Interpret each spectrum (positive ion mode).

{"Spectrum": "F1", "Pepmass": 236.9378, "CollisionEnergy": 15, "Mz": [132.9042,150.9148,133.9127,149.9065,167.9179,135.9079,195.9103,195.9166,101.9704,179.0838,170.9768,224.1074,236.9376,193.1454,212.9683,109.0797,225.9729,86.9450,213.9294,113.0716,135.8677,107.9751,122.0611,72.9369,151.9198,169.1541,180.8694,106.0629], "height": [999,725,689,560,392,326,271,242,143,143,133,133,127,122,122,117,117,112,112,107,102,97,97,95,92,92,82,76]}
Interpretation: Reads as inorganic or metal-containing ion. This scan alone may not settle the call. Estimated probability 0.75. Observed at 41 s.

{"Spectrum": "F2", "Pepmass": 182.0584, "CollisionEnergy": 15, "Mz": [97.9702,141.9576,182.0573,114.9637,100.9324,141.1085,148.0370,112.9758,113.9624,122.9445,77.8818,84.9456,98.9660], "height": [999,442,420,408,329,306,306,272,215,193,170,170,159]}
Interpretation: Best ion formula, uncertain: C10H9NNaO+. This ion alone may not settle the call. Some main peaks are unassigned, so the spectrum may be mixed. The spectrum may be mixed. Observed at 80 s.

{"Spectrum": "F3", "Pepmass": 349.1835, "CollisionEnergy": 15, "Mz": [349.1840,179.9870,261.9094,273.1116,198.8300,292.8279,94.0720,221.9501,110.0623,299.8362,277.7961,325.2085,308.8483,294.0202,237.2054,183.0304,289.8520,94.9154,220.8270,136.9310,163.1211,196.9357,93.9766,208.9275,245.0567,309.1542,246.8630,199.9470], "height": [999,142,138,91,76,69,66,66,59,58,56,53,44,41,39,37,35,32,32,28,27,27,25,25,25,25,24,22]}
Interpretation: Best ion formula, uncertain: C14H30NaO8+. This ion alone may not settle the call. Observed at 129 s.

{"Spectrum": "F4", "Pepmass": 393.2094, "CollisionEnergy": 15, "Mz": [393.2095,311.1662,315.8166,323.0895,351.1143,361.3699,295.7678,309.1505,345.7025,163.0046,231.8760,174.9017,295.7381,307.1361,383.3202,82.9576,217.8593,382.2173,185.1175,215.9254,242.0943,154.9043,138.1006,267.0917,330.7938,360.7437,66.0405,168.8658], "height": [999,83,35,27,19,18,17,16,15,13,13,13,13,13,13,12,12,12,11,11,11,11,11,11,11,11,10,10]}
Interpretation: Best ion formula, uncertain: C16H34NaO9+. This ion alone may not settle the call. Observed at 137 s.

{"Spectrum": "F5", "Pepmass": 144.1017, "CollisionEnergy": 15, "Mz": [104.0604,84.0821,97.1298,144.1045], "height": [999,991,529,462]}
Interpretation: Best ion formula, uncertain: C7H14NO2+. Some main peaks are unassigned, so the spectrum may be mixed. The spectrum may be mixed. Observed at 262 s.

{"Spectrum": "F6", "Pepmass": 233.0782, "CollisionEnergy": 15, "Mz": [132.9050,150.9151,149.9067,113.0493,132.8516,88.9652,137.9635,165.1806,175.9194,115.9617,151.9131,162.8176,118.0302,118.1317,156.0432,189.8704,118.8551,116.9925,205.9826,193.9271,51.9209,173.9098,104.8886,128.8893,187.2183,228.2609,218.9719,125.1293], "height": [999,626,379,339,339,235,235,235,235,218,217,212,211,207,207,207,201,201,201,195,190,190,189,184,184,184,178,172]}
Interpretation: Best ion formula, uncertain: C11H14NaO4+. This ion alone may not settle the call. Some main peaks are unassigned, so the spectrum may be mixed. Observed at 272 s.

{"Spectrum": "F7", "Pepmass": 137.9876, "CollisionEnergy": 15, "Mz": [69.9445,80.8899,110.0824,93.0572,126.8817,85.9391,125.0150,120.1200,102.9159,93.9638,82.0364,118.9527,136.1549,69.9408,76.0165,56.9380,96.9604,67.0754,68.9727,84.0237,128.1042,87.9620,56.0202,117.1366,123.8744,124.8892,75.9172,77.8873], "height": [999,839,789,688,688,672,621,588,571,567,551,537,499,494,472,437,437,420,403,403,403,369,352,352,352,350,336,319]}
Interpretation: Reads as inorganic or metal-containing ion. This scan alone may not settle the call. Estimated probability 0.76. Observed at 297 s.

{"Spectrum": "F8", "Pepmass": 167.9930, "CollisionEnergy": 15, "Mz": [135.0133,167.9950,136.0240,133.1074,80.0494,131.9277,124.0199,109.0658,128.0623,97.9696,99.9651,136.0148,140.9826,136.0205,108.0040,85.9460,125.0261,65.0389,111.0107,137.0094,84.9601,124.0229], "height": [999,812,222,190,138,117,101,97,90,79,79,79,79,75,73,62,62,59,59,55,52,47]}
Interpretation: [M+H]+ of C7H5NS2; best candidate, uncertain: 2-Mercaptobenzothiazole, Sc1nc2ccccc2s1. Likely class: Benzothiazoles. Estimated probability 0.64. Observed at 326 s.
Peaks: 65.0389 = C5H5+; 124.0229 = C6H6NS+; 136.0205 = C7H6NS+; 140.9826 = C6H5S2+; 167.9950 = C7H6NS2+ (precursor)
Possible structures for C7H5NS2 [M+H]+ (probability): 2-Mercaptobenzothiazole, Sc1nc2ccccc2s1: 0.64; not listed: 0.36

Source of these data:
Mass spectrometer: Waters SYNAPT G2-S
